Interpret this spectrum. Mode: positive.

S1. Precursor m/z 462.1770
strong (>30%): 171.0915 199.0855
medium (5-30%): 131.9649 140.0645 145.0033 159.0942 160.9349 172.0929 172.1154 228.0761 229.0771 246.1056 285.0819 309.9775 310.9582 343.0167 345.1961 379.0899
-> Tentative composition C24H24N5O5+. Estimated probability 0.62. It comes off at 268 s.
Assigned peaks: 246.1056 = C9H16N3O5+; 228.0761 = C12H10N3O2+; 199.0855 = C12H11N2O+; 171.0915 = C11H11N2+
Possible structures for C24H23N5O5 [M+H]+ (probability): 3-hydroxyfumiquinazoline a, CC1NC2N(C1=O)c1ccccc1C2(O)CC1C(=O)NC(C)(O)c2nc3ccccc3c(=O)n21 0.29; not listed 0.71

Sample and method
Source given for the study: Homo sapiens
Acquired on: maXis
Study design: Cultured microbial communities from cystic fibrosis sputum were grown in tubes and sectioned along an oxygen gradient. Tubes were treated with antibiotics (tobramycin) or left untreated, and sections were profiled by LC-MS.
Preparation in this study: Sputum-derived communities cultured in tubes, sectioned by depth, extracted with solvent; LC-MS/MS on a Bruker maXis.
Material: sputum culture section
Treatment: untreated
Dataset: 3D WinCF Tubes
